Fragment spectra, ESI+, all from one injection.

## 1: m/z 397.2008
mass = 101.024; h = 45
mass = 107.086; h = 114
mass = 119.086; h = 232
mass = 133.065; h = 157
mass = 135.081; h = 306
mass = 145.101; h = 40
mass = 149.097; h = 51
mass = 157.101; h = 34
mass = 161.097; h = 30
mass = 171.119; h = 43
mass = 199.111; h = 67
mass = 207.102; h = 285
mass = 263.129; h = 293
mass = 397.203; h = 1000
Best ion formula, uncertain: C24H29O5+. (p = 0.58). RT = 1.1 min.
Structure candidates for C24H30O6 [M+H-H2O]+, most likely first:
- Dimethyldibenzylidene sorbitol, Cc1ccc(C2OC3COC(c4ccc(C)c(C)c4)OC3C(C(O)CO)O2)cc1C, p=10%
- Cc1cc(C)cc(C2OC3COC(c4cc(C)cc(C)c4)OC3C(C(O)CO)O2)c1, p=3%
- something else, p=87%
Assigned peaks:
- 397.203 = C24H29O5+ (precursor)
- 263.129 = C15H19O4+
- 207.102 = C12H15O3+
- 161.097 = C11H13O+
- 157.101 = C12H13+
- 149.097 = C10H13O+
- 145.101 = C11H13+
- 135.081 = C9H11O+
- 133.065 = C9H9O+
- 119.086 = C9H11+
- 107.086 = C8H11+
- 101.024 = C4H5O3+

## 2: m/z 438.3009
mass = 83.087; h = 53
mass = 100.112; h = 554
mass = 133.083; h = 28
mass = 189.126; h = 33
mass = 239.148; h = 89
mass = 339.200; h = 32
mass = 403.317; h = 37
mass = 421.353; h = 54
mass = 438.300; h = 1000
Low-mass fragments fit 100.112 C6H14N+, 83.087 C6H11+. No formula scored well. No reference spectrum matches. RT = 1.5 min

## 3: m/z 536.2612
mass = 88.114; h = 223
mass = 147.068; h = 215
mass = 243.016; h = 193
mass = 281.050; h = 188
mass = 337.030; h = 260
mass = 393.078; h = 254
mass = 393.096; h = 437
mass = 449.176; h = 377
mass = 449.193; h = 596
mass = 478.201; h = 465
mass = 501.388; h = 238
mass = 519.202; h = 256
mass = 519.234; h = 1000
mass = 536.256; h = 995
Mass differences fit NH3 to 519.234. No formula scored well. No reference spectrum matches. RT = 1.2 min

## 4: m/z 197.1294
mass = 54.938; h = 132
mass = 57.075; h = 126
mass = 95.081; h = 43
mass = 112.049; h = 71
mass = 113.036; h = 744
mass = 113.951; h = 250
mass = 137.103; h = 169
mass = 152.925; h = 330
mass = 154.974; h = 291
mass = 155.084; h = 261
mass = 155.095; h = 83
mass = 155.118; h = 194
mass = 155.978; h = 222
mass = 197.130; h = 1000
Best ion formula, uncertain: C10H17N2O2+. A better scan would help confirm this. RT = 1.2 min

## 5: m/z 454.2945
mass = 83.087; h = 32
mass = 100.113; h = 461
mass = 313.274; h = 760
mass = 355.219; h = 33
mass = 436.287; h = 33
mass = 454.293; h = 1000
Tentatively the lipid LPE 16:0 (C21H44NO7P, [M+H]+). A better scan would help confirm this. (p = 0.55). RT = 1.5 min.
Assigned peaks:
- 454.293 = C21H45NO7P+ (precursor)
- 313.274 = C19H37O3+
- 100.113 = C6H14N+
- 83.087 = C6H11+

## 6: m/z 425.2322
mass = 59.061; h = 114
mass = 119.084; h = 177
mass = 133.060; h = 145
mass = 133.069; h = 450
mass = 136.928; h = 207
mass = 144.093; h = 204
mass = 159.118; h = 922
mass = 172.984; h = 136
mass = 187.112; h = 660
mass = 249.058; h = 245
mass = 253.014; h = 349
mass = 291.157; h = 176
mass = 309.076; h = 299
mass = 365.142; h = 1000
Best ion formula, uncertain: C26H33O5+. RT = 1.1 min

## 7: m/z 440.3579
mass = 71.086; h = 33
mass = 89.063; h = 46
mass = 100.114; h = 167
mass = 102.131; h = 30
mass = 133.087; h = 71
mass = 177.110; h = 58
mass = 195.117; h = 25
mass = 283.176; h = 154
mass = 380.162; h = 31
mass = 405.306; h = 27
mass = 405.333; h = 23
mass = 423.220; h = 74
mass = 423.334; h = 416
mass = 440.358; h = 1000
Tentatively CCCCCCCCCCOCCOCCOCCOCCOCCOCCO or a related isomer (C22H46O7, [M+NH4]+). Likely class: Organooxygen compounds. A better scan would help confirm this. (p = 0.51). RT = 1.1 min.
Structure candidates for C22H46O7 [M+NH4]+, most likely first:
- CCCCCCCCCCOCCOCCOCCOCCOCCOCCO, p=51%
- CC(C)CCCCCCCOCCOCCOCCOCCOCCOCCO, p=4%
- CCCCCC(CCC)COCCOCCOCCOCCOCCOCCO, p=3%
- something else, p=42%
Assigned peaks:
- 440.358 = C22H50NO7+ (precursor)
- 423.334 = C22H47O7+ loss of NH3
- 283.176 = C12H27O7+
- 71.086 = C5H11+

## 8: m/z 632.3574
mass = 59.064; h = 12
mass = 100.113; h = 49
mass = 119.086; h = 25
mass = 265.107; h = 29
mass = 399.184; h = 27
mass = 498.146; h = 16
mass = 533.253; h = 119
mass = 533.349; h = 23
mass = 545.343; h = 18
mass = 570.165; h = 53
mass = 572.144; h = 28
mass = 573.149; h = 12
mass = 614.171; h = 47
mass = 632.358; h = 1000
Low-mass fragments fit 119.086 C9H11+, 100.113 C6H14N+. No formula scored well. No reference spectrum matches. RT = 1.2 min

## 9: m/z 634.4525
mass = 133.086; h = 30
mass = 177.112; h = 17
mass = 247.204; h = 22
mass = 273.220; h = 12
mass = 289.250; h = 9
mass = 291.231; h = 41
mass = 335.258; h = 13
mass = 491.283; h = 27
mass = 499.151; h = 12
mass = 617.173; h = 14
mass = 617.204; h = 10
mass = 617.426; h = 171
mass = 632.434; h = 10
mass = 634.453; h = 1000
[M+NH4]+ of C33H60O10; best candidate, uncertain: Nonoxynol-9, CCCCCCCCCc1ccc(OCCOCCOCCOCCOCCOCCOCCOCCOCCO)cc1. Likely class: Phenol ethers. (p = 0.63). RT = 1.3 min.
Structure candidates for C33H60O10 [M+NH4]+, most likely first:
- Nonoxynol-9, CCCCCCCCCc1ccc(OCCOCCOCCOCCOCCOCCOCCOCCOCCO)cc1, p=63%
- CCC(C)CCC(CC)c1ccc(OCCOCCOCCOCCOCCOCCOCCOCCOCCO)cc1, p=7%
- CCC(C)CC(C)(CC)c1ccc(OCCOCCOCCOCCOCCOCCOCCOCCOCCO)cc1, p=6%
- CCCCCCC(C)(C)c1ccc(OCCOCCOCCOCCOCCOCCOCCOCCOCCO)cc1, p=4%
- something else, p=20%
Assigned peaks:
- 634.453 = C33H64NO10+ (precursor)
- 617.426 = C33H61O10+ loss of NH3
- 491.283 = C24H43O10+
- 335.258 = C21H35O3+
- 291.231 = C19H31O2+
- 177.112 = C8H17O4+
- 133.086 = C6H13O3+

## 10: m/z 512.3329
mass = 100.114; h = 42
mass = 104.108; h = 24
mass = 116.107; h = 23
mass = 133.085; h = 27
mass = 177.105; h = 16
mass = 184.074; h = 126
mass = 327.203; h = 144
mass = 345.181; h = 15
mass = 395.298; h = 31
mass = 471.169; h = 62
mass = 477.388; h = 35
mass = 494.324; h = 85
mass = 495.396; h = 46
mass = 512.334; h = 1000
Best ion formula, uncertain: C24H51NO8P+. RT = 1.2 min

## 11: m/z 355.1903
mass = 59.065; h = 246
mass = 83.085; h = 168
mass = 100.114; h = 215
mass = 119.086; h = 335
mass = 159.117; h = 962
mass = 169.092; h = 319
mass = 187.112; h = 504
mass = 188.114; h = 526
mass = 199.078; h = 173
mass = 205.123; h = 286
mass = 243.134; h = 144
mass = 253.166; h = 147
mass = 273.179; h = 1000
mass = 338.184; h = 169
Low-mass fragments fit 159.117 C12H15+, 119.086 C9H11+. No formula scored well. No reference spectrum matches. RT = 1.5 min

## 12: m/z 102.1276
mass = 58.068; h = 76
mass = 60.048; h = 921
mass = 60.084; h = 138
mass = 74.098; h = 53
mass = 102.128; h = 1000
Best ion formula, uncertain: C6H16N+. RT = 1.2 min

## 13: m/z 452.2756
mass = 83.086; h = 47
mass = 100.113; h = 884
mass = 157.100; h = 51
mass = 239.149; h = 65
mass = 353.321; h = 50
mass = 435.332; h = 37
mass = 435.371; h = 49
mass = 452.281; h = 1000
Low-mass fragments fit 100.113 C6H14N+, 83.086 C6H11+. No formula scored well. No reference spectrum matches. RT = 1.5 min

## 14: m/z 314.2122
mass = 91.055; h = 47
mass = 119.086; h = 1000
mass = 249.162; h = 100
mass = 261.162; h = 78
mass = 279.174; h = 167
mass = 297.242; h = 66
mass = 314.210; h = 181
Mass differences fit H2O + NH3 to 279.174. Formula candidates: C20H28NO2+, score 0.86. If right, neutral C20H27NO2, [M+H]+. If C20H28NO2+: assigned ions: 279.174 C20H23O+, 119.086 C9H11+, 91.055 C7H7+. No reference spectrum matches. RT = 1.3 min

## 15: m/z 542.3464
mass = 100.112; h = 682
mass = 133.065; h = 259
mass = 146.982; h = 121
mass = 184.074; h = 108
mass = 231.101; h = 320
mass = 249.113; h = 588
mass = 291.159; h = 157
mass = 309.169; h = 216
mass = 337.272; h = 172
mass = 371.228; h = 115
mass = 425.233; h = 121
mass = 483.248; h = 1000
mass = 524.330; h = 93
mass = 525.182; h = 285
Low-mass fragments fit 100.112 C6H14N+. No formula scored well. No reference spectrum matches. RT = 1.2 min

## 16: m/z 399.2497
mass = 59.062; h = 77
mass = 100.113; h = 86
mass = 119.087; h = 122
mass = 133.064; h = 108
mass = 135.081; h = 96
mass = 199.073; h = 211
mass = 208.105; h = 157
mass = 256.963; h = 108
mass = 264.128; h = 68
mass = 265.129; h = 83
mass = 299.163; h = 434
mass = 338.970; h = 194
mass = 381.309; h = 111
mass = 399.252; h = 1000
[M+H]+ of C18H39O7P; best candidate, uncertain: Tri(butoxyethyl)phosphate, CCCCOCCOP(=O)(OCCOCCCC)OCCOCCCC. RT = 1.2 min

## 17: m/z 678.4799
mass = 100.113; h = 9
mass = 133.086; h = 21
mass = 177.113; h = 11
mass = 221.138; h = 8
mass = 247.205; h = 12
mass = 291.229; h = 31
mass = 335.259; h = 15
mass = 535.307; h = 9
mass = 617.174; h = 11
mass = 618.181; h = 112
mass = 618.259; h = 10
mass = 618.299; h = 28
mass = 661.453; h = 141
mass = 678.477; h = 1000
Tentatively CCCCCCCCCc1ccc(OCCOCCOCCOCCOCCOCCOCCOCCOCCOCCO)cc1 or a related isomer (C35H64O11, [M+NH4]+). (p = 0.50). RT = 1.3 min.
Structure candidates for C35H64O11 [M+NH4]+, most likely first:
- CCCCCCCCCc1ccc(OCCOCCOCCOCCOCCOCCOCCOCCOCCOCCO)cc1, p=42%
- CCCCCCCCCc1ccccc1OCCOCCOCCOCCOCCOCCOCCOCCOCCOCCO, p=10%
- CCCCCCC(C)(C)c1ccc(OCCOCCOCCOCCOCCOCCOCCOCCOCCOCCO)cc1, p=6%
- CCC(C)CCC(CC)c1ccc(OCCOCCOCCOCCOCCOCCOCCOCCOCCOCCO)cc1, p=5%
- CC(C)CCCCCCc1ccc(OCCOCCOCCOCCOCCOCCOCCOCCOCCOCCO)cc1, p=4%
- something else, p=33%
Assigned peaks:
- 678.477 = C35H68NO11+ (precursor)
- 661.453 = C35H65O11+ loss of NH3
- 335.259 = C21H35O3+
- 221.138 = C10H21O5+
- 177.113 = C8H17O4+
- 133.086 = C6H13O3+

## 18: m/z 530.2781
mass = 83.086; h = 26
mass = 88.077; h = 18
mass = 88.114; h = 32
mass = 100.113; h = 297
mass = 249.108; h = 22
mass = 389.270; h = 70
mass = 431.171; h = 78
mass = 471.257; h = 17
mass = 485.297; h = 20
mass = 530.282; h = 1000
Low-mass fragments fit 100.113 C6H14N+, 83.086 C6H11+. No formula scored well. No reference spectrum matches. RT = 1.3 min

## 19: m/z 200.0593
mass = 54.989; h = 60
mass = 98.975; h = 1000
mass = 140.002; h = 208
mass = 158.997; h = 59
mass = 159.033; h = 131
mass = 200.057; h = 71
Likely calcium adduct ion: CaC7H14NO3+. (p = 0.58). RT = 1.2 min

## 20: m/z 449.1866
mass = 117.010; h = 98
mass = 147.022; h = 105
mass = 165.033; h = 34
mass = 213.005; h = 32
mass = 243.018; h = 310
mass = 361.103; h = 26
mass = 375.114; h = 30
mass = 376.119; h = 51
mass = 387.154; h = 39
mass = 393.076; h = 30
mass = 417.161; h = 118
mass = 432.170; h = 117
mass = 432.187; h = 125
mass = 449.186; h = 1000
Mass differences fit CH4O to 417.161. No formula scored well. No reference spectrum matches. RT = 1.3 min

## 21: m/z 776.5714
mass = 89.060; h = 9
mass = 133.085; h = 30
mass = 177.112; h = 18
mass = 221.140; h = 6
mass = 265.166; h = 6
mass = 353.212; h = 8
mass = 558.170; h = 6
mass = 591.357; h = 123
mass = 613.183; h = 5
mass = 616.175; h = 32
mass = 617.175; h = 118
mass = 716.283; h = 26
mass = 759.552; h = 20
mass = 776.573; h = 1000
Best ion formula, uncertain: C38H82NO14+. The call may need more than this one scan. (p = 0.56). RT = 1.3 min.
Structure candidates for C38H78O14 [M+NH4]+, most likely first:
- CCCCCCCCCCCCOCCOCCOCCOCCOCCOCCOCCOCCOCCOCCOCCOCCOCCO, p=20%
- something else, p=80%
Assigned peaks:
- 776.573 = C38H82NO14+ (precursor)
- 759.552 = C38H79O14+ loss of NH3
- 591.357 = C26H55O14+
- 353.212 = C23H29O3+
- 265.166 = C12H25O6+
- 221.140 = C10H21O5+
- 177.112 = C8H17O4+
- 133.085 = C6H13O3+
- 89.060 = C4H9O2+

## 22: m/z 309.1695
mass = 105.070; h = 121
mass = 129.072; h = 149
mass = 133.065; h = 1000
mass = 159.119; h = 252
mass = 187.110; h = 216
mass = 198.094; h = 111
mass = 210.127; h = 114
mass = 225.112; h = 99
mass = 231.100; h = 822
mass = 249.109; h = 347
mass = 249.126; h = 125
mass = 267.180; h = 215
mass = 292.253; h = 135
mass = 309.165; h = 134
Best ion formula, uncertain: C17H25O5+. A better scan would help confirm this. RT = 1.3 min

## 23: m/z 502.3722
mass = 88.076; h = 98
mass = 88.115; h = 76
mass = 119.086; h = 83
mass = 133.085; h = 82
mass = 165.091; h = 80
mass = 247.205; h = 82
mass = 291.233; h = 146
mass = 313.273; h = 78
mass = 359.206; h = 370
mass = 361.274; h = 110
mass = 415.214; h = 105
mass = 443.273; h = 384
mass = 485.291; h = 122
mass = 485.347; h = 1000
Mass differences fit NH3 to 485.347. Low-mass fragments fit 119.086 C9H11+, 88.076 C4H10NO+. No formula scored well. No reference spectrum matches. RT = 1.5 min

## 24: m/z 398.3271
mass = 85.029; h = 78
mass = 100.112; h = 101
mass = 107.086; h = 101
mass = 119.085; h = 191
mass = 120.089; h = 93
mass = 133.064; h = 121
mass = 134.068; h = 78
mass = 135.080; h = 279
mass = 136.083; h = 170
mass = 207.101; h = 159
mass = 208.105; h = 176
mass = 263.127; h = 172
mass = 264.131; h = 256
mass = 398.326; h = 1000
Best ion formula, uncertain: C23H44NO4+. (p = 0.57). RT = 1.2 min.
Assigned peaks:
- 398.326 = C23H44NO4+ (precursor)
- 207.101 = C12H15O3+
- 135.080 = C9H11O+
- 133.064 = C9H9O+
- 119.085 = C9H11+
- 107.086 = C8H11+
- 100.112 = C6H14N+
- 85.029 = C4H5O2+

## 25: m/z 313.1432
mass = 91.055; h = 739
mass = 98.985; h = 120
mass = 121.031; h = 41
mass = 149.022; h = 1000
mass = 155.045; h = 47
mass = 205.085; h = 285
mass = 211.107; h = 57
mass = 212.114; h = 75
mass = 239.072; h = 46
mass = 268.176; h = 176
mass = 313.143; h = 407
Ion formula C19H21O4+; adduct and structure open. A better scan would help confirm this. RT = 1.1 min

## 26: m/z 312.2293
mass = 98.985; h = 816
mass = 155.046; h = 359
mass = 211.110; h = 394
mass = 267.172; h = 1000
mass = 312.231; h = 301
C14H35NO4P+; most likely C14H31O4P as [M+NH4]+. No structure assigned. Likely class: Organic phosphoric acids and derivatives. (p = 0.70). RT = 1.1 min.
Structure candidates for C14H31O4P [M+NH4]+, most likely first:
- dibutyl hexyl phosphate, CCCCCCOP(=O)(OCCCC)OCCCC, p=11%
- butyl ethyl octyl phosphate, CCCCCCCCOP(=O)(OCC)OCCCC, p=4%
- something else, p=85%
Assigned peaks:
- 312.231 = C14H35NO4P+ (precursor)
- 267.172 = C12H28O4P+ loss of C2H7N
- 211.110 = C8H20O4P+
- 98.985 = H4O4P+

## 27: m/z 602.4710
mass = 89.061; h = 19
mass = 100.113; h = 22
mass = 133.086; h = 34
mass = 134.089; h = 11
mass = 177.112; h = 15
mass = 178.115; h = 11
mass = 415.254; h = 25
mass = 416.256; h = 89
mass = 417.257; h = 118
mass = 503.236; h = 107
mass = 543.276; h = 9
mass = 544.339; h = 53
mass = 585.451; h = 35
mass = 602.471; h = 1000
Low-mass fragments fit 100.113 C6H14N+, 89.061 C4H9O2+. Commonly read as 89.061 (polyethylene glycol unit), though other structures fit. No formula scored well. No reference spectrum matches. RT = 1.5 min

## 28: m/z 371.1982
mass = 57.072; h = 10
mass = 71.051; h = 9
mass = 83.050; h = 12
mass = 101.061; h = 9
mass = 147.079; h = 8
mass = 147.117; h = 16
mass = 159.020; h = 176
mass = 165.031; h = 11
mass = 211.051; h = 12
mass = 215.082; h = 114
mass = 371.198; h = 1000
Likely metal adduct ion. (p = 0.51). RT = 1.2 min

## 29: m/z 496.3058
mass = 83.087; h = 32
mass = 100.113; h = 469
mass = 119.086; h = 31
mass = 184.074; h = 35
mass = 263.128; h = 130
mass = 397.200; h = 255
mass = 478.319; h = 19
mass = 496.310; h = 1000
Formula candidates: C30H42NO5+, score 0.57; C23H47NO8P+, score 0.15. If C30H42NO5+: fragments: 397.200 C24H29O5+, 263.128 C15H19O4+, 119.086 C9H11+, 100.113 C6H14N+. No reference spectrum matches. RT = 1.2 min

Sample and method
Species: Homo sapiens
Material: plasma
Clinical group: healthy control
Method: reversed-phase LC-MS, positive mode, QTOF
Treatment: rest
Title: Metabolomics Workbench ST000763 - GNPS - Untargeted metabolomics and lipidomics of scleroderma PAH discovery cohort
